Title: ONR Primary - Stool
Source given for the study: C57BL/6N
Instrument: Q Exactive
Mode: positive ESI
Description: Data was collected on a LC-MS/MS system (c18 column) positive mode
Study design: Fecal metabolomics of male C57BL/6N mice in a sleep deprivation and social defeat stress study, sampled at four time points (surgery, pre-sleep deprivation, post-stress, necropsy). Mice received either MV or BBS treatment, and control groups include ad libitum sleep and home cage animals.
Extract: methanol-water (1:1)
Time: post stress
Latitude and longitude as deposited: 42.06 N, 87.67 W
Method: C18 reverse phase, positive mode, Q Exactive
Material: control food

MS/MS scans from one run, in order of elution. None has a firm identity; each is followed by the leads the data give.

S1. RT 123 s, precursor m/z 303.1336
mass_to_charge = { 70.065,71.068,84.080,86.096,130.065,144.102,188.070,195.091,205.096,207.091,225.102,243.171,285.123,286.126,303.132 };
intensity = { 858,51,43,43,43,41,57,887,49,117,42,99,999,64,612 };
ion = ["C4H8N+","","C5H10N+","C5H12N+","C9H8N+","C7H14NO2+","C11H10NO2+","C13H11N2+","C11H13N2O2+","C14H11N2+","C14H13N2O+","","C16H17N2O3+","","precursor"]
Tentatively Aspergillspin B, OCC(O)C(O)CC(O)c1nccc2c1[nH]c1ccccc12 (C16H18N2O4, [M+H]+). Class: Harmala alkaloids. Estimated probability 0.55.
Candidates for C16H18N2O4 [M+H]+, with the chance of each: Aspergillspin B, OCC(O)C(O)CC(O)c1nccc2c1[nH]c1ccccc12: 55%; other: 45%

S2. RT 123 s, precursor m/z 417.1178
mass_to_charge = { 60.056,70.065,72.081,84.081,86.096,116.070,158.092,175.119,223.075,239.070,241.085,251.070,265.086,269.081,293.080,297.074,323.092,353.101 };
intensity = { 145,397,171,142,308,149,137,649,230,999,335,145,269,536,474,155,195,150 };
Ranked ion formulas (unconfirmed): C20H19F2N4O2S+ (100% of fragment height). Top candidate: [M+H]+ of C20H18F2N4O2S. If C20H19F2N4O2S+: peaks explained: 269.081 C14H15F2OS+, 265.086 C15H15F2S+, 251.070 C14H13F2S+, 241.085 C13H15F2S+, 239.070 C13H13F2S+, 223.075 C15H11O2+, 158.092 C6H12N3O2+, 116.070 C5H10NO2+, 86.096 C5H12N+, 84.081 C5H10N+, 72.081 C4H10N+, 70.065 C4H8N+.

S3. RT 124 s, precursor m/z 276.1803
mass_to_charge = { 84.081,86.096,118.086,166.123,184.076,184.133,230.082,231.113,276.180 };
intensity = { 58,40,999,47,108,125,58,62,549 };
ion = ["C5H10N+","C5H12N+","C5H12NO2+","C10H16NO+","","C10H18NO2+","","","precursor"]
Best ion formula, uncertain: C13H26NO5+. Estimated probability 0.60.

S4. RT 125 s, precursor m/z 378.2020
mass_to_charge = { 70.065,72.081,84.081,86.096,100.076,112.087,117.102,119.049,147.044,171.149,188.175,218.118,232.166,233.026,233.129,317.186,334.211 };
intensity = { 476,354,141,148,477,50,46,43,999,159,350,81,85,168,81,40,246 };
ion = ["C4H8N+","C4H10N+","C5H10N+","C5H12N+","C5H10NO+","C5H10N3+","C5H13N2O+","C8H7O+","C9H7O2+","C9H19N2O+","C9H22N3O+","C13H16NO2+","C10H22N3O3+","","C13H17N2O2+","C18H25N2O3+","C18H28N3O3+"]
Likely formula C19H27N3O5 ([M+H]+, ion C19H28N3O5+). Estimated probability 0.80.

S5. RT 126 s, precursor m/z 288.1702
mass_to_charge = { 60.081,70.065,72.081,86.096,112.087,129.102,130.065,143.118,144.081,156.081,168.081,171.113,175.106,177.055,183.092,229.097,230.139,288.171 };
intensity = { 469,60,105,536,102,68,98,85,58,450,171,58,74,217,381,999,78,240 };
ion = ["C3H10N+","C4H8N+","C4H10N+","C5H12N+","C5H10N3+","C6H13N2O+","C9H8N+","C7H15N2O+","C10H10N+","C11H10N+","C12H10N+","C8H15N2O2+","","","C12H11N2+","C13H13N2O2+","","precursor"]
Best ion formula, uncertain: C16H22N3O2+. Estimated probability 0.59.
Candidates for C16H22N3O2 [M]+, with the chance of each: C[N+](C)(C)CC1NC(C(=O)O)Cc2c1[nH]c1ccccc21 (in silico): 20%; other: 80%

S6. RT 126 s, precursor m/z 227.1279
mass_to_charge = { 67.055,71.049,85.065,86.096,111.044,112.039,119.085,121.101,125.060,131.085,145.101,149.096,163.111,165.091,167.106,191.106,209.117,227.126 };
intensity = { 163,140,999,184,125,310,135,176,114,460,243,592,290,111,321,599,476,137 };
Losses from the precursor: H2O to 209.117, 2 H2O to 191.106, C2H4O2 to 167.106, CH2O2 + H2O to 163.111. Fragments with one fitting formula: 165.091 C10H13O2+, 163.111 C11H15O+, 149.096 C10H13O+, 125.060 C7H9O2+, 121.101 C9H13+, 119.085 C9H11+, 111.044 C6H7O2+, 86.096 C5H12N+, 85.065 C5H9O+, 71.049 C4H7O+, 67.055 C5H7+.

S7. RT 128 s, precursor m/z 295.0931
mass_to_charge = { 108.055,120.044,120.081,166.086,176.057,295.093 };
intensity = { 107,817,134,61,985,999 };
ion = ["C5H6N3+","C7H6NO+","","","C7H6N5O+","precursor"]
The ion is C14H11N6O2+. Class: Pteridines and derivatives. Estimated probability 0.97.
Candidates for C14H12N6O3 [M+H-H2O]+, with the chance of each: Pteroic acid, Nc1nc(O)c2nc(CNc3ccc(C(=O)O)cc3)cnc2n1: 30%; other: 70%

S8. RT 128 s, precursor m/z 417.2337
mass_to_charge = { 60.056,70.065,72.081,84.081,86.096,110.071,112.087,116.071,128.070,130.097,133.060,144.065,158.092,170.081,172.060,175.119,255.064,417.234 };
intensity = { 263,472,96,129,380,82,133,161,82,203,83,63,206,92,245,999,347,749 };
ion = ["","C4H8N+","C4H10N+","C5H10N+","C5H12N+","C5H8N3+","C5H10N3+","C5H10NO2+","C6H10NO2+","C5H12N3O+","C4H9N2O3+","C6H10NO3+","C6H12N3O2+","C8H12NO3+","C7H10NO4+","C6H15N4O2+","","precursor"]
Best ion formula, uncertain: C18H33N4O7+. The call may need more than this one scan. Estimated probability 0.55.

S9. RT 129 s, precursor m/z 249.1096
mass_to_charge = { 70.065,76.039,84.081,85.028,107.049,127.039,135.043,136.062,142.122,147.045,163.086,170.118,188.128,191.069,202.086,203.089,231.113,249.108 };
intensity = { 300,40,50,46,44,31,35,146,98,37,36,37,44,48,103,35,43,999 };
Fragments with one fitting formula: 170.118 C9H16NO2+, 142.122 C8H16NO+, 136.062 C5H6N5+, 127.039 C6H7O3+, 107.049 C7H7O+, 85.028 C4H5O2+, 84.081 C5H10N+, 76.039 C2H6NO2+, 70.065 C4H8N+.

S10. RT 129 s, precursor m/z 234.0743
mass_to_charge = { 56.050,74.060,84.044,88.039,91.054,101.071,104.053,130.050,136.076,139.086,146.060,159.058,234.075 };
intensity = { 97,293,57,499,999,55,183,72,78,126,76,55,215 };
Fragments with one fitting formula: 136.076 C8H10NO+, 130.050 C5H8NO3+, 101.071 C4H9N2O+, 91.054 C7H7+, 88.039 C3H6NO2+, 84.044 C4H6NO+, 74.060 C3H8NO+, 56.050 C3H6N+.

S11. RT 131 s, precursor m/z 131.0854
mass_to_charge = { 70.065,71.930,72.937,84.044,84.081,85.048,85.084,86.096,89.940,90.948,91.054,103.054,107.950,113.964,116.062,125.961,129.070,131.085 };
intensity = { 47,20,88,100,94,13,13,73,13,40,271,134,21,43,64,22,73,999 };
Losses from the precursor: C2H4 to 103.054. Fragments with one fitting formula: 129.070 C10H9+, 103.054 C8H7+, 91.054 C7H7+.

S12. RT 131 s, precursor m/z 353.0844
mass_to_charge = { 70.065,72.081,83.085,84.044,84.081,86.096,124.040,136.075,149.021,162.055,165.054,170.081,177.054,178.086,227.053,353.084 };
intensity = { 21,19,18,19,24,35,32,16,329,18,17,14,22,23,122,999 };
Fragments with one fitting formula: 124.040 C6H6NO2+, 86.096 C5H12N+, 84.081 C5H10N+, 84.044 C4H6NO+, 83.085 C6H11+, 72.081 C4H10N+, 70.065 C4H8N+.

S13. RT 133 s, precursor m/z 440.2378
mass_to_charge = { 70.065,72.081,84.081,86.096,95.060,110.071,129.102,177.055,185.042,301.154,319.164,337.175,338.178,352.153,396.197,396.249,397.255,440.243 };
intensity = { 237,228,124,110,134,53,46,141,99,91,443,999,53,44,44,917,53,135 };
Ranked ion formulas (unconfirmed): C21H34N3O7+ (84% of fragment height). Losses from the precursor: CO2 to 396.249. Fragments with one fitting formula: 110.071 C5H8N3+, 95.060 C5H7N2+, 86.096 C5H12N+, 84.081 C5H10N+, 72.081 C4H10N+, 70.065 C4H8N+.

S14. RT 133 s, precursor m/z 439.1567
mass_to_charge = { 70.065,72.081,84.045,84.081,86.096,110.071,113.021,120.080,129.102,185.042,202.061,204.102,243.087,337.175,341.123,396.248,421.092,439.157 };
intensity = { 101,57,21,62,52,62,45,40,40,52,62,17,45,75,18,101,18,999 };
Fragments with one fitting formula: 129.102 C6H13N2O+, 120.080 C8H10N+, 110.071 C5H8N3+, 86.096 C5H12N+, 84.081 C5H10N+, 84.045 C4H6NO+, 72.081 C4H10N+, 70.065 C4H8N+.

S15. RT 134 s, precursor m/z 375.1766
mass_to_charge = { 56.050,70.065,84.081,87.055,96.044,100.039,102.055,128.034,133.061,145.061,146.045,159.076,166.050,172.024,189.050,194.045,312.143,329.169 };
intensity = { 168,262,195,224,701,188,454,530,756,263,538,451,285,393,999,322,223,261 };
Ranked ion formulas (unconfirmed): C16H27N2O8+ (100% of fragment height). Top candidate: [M+H]+ of C16H26N2O8. If C16H27N2O8+: assigned ions: 329.169 C15H25N2O6+, 312.143 C15H22NO6+, 194.045 C9H8NO4+, 189.050 C6H9N2O5+, 172.024 C6H6NO5+, 166.050 C8H8NO3+, 159.076 C6H11N2O3+, 146.045 C5H8NO4+, 145.061 C5H9N2O3+, 133.061 C4H9N2O3+, 128.034 C5H6NO3+, 102.055 C4H8NO2+, 100.039 C4H6NO2+, 96.044 C5H6NO+, 87.055 C3H7N2O+, 84.081 C5H10N+, 70.065 C4H8N+, 56.050 C3H6N+.

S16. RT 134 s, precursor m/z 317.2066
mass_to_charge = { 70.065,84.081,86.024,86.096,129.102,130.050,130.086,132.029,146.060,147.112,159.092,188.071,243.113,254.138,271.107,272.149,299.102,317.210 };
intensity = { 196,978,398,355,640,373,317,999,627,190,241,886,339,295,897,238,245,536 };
Losses from the precursor: C2H7N to 272.149. Fragments with one fitting formula: 147.112 C6H15N2O2+, 130.086 C6H12NO2+, 130.050 C5H8NO3+, 129.102 C6H13N2O+, 86.096 C5H12N+, 86.024 C3H4NO2+, 84.081 C5H10N+, 70.065 C4H8N+.

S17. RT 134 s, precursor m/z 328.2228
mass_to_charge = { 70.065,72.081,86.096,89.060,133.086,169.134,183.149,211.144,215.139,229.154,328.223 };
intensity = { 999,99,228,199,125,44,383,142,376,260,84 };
ion = ["C4H8N+","C4H10N+","C5H12N+","","","C9H17N2O+","C10H19N2O+","C11H19N2O2+","C10H19N2O3+","C11H21N2O3+","precursor"]
[M+H]+ of C16H29N3O4; a weak lead is CCC(C)C(NC(=O)C1CCCN1C(=O)C(N)C(C)C)C(=O)O or something close to it. Estimated probability 0.52.
Candidates for C16H29N3O4 [M+H]+, with the chance of each: Ile-Pro-Val, CCC(C)C(N)C(=O)N1CCCC1C(=O)NC(C(=O)O)C(C)C: 28%; Leu-Pro-Val, CC(C)CC(N)C(=O)N1CCCC1C(=O)NC(C(=O)O)C(C)C: 10%; CCC(C)C(NC(=O)C1CCCN1C(=O)C(N)C(C)C)C(=O)O: 3%; other: 59%

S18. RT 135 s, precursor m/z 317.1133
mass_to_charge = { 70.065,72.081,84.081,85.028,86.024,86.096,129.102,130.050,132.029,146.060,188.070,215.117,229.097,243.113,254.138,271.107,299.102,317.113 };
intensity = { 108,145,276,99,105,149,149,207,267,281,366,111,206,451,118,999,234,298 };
ion = ["C4H8N+","C4H10N+","C5H10N+","C4H5O2+","C3H4NO2+","","","C5H8NO3+","C4H6NO4+","C9H8NO+","C11H10NO2+","C13H15N2O+","C13H13N2O2+","C14H15N2O2+","","C15H15N2O3+","C16H15N2O4+","precursor"]
Best ion formula, uncertain: C16H17N2O5+. This scan alone may not settle the call. Estimated probability 0.87.

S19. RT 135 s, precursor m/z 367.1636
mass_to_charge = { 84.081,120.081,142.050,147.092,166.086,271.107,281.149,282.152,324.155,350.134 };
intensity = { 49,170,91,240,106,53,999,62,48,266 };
Ranked ion formulas (unconfirmed): C21H23N2O4+ (77% of fragment height). If C21H23N2O4+: fragments: 271.107 C15H15N2O3+, 166.086 C9H12NO2+, 147.092 C9H11N2+, 142.050 C6H8NO3+, 120.081 C8H10N+, 84.081 C5H10N+.

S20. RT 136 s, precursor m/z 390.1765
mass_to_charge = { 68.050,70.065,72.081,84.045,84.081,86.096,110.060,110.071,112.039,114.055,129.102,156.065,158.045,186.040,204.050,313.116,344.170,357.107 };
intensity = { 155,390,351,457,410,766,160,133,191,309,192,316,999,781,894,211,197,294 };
ion = ["C4H6N+","C4H8N+","C4H10N+","C4H6NO+","C5H10N+","C5H12N+","C6H8NO+","","C5H6NO2+","C5H8NO2+","","C7H10NO3+","C6H8NO4+","C7H8NO5+","C7H10NO6+","C14H19NO7+•","C16H26NO7+",""]
Best ion formula, uncertain: C17H28NO9+. Estimated probability 0.52.

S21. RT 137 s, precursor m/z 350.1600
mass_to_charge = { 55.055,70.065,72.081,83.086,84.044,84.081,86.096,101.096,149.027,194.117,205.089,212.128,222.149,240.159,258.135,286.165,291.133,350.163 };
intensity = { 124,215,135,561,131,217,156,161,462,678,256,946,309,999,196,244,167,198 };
Ranked ion formulas (unconfirmed): C18H24NO6+ (79% of fragment height). Fragments with one fitting formula: 101.096 C6H13O+, 86.096 C5H12N+, 84.081 C5H10N+, 84.044 C4H6NO+, 83.086 C6H11+, 72.081 C4H10N+, 70.065 C4H8N+, 55.055 C4H7+.

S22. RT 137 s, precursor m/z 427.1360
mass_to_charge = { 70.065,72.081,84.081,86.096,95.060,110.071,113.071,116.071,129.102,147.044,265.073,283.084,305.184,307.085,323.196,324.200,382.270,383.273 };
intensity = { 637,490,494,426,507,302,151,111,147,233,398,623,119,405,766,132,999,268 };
Fragments with one fitting formula: 129.102 C6H13N2O+, 116.071 C5H10NO2+, 113.071 C5H9N2O+, 110.071 C5H8N3+, 95.060 C5H7N2+, 86.096 C5H12N+, 84.081 C5H10N+, 72.081 C4H10N+, 70.065 C4H8N+.

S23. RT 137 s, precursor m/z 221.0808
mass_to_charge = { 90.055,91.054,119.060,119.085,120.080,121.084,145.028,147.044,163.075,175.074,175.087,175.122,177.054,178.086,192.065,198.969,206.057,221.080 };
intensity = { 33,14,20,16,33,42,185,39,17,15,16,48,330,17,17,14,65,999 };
Fragments with one fitting formula: 119.060 C7H7N2+, 90.055 C3H8NO2+.

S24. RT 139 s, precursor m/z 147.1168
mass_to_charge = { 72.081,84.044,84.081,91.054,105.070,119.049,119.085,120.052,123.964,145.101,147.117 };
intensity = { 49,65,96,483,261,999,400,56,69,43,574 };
ion = ["","","","C7H7+","C8H9+","","C9H11+","","","","precursor"]
The ion is C11H15+. This scan alone may not settle the call. Estimated probability 0.98.

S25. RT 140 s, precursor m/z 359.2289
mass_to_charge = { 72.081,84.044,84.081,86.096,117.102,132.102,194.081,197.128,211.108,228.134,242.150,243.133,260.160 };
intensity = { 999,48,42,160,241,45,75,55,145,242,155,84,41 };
ion = ["C4H10N+","C4H6NO+","C5H10N+","C5H12N+","C5H13N2O+","C6H14NO2+","C10H12NO3+","C10H17N2O2+","C10H15N2O3+","C10H18N3O3+","C11H20N3O3+","C11H19N2O4+","C11H22N3O4+"]
[M+H]+ of C16H30N4O5; a weak lead is Val-Gln-Ile, CCC(C)C(NC(=O)C(CCC(N)=O)NC(=O)C(N)C(C)C)C(=O)O or something close to it. Class: Carboxylic acids and derivatives. Estimated probability 0.51.
Candidates for C16H30N4O5 [M+H]+, with the chance of each: Val-Gln-Ile, CCC(C)C(NC(=O)C(CCC(N)=O)NC(=O)C(N)C(C)C)C(=O)O: 16%; Val-Gln-Leu, CC(C)CC(NC(=O)C(CCC(N)=O)NC(=O)C(N)C(C)C)C(=O)O: 13%; other: 71%
